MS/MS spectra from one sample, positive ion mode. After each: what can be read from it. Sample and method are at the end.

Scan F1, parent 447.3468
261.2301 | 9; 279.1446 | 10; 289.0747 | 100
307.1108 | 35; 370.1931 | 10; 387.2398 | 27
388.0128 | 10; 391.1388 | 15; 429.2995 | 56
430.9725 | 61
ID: Composition C28H47O4+; not identified further. This scan alone may not settle the call. Much of the strong signal is not assigned to this ion. Retention 2055 s.

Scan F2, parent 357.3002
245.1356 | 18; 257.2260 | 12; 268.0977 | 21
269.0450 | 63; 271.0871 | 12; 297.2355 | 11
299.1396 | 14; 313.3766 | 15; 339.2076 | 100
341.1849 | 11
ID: Ion formula probably C21H41O4+. Retention 2062 s.

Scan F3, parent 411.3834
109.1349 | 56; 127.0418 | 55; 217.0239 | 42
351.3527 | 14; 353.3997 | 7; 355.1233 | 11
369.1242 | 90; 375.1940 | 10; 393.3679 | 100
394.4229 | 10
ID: Ion formula probably C26H51O3+. This scan alone may not settle the call. Retention 2068 s.

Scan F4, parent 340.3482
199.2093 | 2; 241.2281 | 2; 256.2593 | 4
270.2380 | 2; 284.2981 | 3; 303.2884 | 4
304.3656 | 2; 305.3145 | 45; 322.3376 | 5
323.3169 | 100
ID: Tentatively the lipid FA 22:1 amide (C22H43NO, [M+H]+). The selected precursor is its M+2 isotope peak. Retention 2069 s.

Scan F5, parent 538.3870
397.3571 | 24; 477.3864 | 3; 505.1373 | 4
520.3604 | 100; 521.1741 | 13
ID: Ion formula probably C27H57NO7P+. Much of the strong signal is not assigned to this ion. Retention 2078 s.

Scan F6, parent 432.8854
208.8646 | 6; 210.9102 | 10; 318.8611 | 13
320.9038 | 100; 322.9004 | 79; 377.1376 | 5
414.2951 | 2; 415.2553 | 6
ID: Likely inorganic or metal-containing ion. Retention 2094 s.

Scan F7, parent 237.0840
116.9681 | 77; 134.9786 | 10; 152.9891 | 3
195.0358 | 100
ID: Likely calcium adduct ion: CaC8H21O3S+. Retention 2096 s.

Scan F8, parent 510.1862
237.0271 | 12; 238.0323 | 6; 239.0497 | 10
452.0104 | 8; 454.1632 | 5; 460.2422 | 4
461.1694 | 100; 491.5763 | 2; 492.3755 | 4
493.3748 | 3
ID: Ranked ion formulas (unconfirmed): C22H34NNaO9P+ (70% of fragment height). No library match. Retention 2100 s.

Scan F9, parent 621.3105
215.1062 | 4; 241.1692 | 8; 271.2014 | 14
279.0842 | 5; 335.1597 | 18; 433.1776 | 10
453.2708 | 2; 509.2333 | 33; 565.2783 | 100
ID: Composition C33H51O7P2+; not identified further. This scan alone may not settle the call. Much of the strong signal is not assigned to this ion. Retention 2104 s.

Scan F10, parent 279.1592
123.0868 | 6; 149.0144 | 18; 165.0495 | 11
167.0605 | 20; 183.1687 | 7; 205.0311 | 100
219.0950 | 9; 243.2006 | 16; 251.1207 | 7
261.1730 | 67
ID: Composition C16H23O4+; not identified further. This scan alone may not settle the call. Much of the strong signal is not assigned to this ion. Retention 2108 s.

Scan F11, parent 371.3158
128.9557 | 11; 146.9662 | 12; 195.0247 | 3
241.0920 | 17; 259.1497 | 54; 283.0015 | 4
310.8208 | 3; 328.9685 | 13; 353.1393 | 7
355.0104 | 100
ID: Composition C22H43O4+; not identified further. This scan alone may not settle the call. Much of the strong signal is not assigned to this ion. Retention 2109 s.

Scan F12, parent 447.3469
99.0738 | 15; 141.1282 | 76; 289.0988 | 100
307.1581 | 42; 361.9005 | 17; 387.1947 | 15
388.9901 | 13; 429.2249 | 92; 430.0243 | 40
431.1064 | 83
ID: Ion formula probably C28H47O4+. Much of the strong signal is not assigned to this ion. Retention 2114 s.

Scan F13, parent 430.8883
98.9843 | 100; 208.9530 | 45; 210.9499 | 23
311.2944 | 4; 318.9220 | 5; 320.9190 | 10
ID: Likely inorganic or metal-containing ion. Retention 2114 s.

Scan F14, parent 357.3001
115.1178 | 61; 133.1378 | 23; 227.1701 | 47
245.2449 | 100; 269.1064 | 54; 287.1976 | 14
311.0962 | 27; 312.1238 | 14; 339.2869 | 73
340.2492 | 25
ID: Ion formula probably C21H41O4+. Retention 2121 s.

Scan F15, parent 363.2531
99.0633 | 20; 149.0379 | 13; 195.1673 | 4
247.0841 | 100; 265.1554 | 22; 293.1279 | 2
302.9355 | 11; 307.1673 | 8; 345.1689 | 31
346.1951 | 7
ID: Composition C22H35O4+; not identified further. This scan alone may not settle the call. Much of the strong signal is not assigned to this ion. Retention 2130 s.

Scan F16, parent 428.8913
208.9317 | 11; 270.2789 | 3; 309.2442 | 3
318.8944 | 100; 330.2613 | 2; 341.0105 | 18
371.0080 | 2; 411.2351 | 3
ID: Likely inorganic or metal-containing ion. Retention 2142 s.

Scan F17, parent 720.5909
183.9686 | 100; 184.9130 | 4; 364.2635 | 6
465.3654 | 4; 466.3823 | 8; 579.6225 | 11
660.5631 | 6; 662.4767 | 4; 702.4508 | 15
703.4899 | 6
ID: Ion formula probably C40H83NO7P+. This scan alone may not settle the call. Much of the strong signal is not assigned to this ion. Retention 2143 s.

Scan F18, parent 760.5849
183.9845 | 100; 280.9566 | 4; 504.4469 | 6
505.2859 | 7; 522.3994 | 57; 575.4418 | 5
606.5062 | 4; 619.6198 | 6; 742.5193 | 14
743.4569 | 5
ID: Ion formula probably C42H83NO8P+. This scan alone may not settle the call. Much of the strong signal is not assigned to this ion. Retention 2146 s.

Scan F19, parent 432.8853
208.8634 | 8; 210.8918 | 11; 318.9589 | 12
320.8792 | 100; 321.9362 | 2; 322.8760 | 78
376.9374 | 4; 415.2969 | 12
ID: Likely inorganic or metal-containing ion. This scan alone may not settle the call. Retention 2155 s.

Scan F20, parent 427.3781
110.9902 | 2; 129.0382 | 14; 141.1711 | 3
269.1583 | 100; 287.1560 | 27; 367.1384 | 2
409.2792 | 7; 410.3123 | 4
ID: Composition C26H51O4+; not identified further. This scan alone may not settle the call. Much of the strong signal is not assigned to this ion. Retention 2157 s.

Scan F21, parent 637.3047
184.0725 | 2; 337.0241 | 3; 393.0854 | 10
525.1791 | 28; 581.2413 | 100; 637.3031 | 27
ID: Losses from the precursor: C4H8 to 581.2413. Ranked ion formulas (unconfirmed): C29H49O15+ (100% of fragment height); C27H50NaO15+ (95% of fragment height). Top candidate: [M+H]+ of C29H48O15. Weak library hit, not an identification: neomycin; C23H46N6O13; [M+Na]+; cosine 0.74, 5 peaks. Retention 2164 s.

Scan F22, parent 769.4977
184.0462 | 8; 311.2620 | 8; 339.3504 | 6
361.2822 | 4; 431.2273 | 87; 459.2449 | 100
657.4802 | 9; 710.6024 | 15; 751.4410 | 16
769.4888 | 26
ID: Ion formula probably C40H75NaO10P+. This ion alone may not settle the call. Retention 2167 s.

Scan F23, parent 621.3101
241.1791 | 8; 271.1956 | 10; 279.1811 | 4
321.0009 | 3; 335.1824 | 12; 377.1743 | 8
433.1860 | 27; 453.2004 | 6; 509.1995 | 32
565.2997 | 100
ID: Composition C33H51O7P2+; not identified further. This scan alone may not settle the call. Retention 2170 s.

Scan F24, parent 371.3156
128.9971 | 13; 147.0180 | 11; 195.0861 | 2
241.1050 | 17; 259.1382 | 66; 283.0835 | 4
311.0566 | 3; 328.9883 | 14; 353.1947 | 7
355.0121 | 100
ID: Composition C22H43O4+; not identified further. This scan alone may not settle the call. Much of the strong signal is not assigned to this ion. Retention 2175 s.

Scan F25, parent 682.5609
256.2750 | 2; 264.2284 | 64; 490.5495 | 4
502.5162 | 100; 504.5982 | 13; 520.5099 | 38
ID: Likely inorganic or metal-containing ion. This scan alone may not settle the call. Retention 2176 s.

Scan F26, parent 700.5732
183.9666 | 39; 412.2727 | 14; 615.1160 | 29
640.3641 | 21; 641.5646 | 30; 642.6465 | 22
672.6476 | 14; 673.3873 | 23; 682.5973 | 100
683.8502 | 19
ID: Composition C40H78NO8+; not identified further. This scan alone may not settle the call. Much of the strong signal is not assigned to this ion. Retention 2186 s.

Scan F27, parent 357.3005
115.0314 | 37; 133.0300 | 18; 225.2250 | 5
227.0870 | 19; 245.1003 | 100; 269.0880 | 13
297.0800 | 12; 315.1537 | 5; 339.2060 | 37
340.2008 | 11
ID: Ion formula probably C21H41O4+. This scan alone may not settle the call. Much of the strong signal is not assigned to this ion. Retention 2188 s.

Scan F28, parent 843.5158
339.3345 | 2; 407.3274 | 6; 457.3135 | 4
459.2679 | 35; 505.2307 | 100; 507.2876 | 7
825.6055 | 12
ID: Ion formula probably C46H77NaO10P+. Retention 2190 s.

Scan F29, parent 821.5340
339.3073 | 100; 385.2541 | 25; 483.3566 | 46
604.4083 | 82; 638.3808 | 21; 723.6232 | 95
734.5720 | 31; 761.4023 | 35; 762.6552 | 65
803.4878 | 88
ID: Ion formula probably C46H78O10P+. This scan alone may not settle the call. Retention 2193 s.

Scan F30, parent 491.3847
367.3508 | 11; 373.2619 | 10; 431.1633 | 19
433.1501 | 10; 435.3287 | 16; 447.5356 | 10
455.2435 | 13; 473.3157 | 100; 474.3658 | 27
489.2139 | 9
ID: Ion formula probably C29H51N2O4+. This scan alone may not settle the call. Much of the strong signal is not assigned to this ion. Retention 2203 s.

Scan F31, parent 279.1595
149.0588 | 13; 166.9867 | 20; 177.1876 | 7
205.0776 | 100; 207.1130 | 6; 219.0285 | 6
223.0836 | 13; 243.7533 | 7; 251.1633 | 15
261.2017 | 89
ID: Ion formula probably C16H23O4+. This scan alone may not settle the call. Much of the strong signal is not assigned to this ion. Retention 2209 s.

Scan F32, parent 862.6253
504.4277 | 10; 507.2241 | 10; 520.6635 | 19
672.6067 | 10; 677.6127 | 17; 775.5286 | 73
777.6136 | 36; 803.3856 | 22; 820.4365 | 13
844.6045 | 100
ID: Ion formula probably C46H88NO13+. Retention 2210 s.

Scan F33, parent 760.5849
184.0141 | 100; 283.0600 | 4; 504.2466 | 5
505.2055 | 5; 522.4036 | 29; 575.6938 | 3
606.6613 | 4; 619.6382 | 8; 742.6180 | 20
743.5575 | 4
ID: Ion formula probably C42H83NO8P+. This scan alone may not settle the call. Retention 2213 s.

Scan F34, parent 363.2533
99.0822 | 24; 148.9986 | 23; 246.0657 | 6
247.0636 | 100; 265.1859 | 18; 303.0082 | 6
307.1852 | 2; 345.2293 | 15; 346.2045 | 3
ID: Composition C22H35O4+; not identified further. This scan alone may not settle the call. Much of the strong signal is not assigned to this ion. Retention 2215 s.

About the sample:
Species: Homo sapiens
Mass spectrometer: LTQ Orbitrap Velos
Method: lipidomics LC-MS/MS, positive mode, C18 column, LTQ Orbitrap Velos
Strain: Calu-3
Extract: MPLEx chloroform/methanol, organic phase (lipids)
Treatment: pandemic H1N1 influenza virus (Cal04)
Time: 24 h
Material: cultured lung cells, lipid extract
Data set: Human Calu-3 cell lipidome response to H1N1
Keywords: omics, lipidomics, H7N9
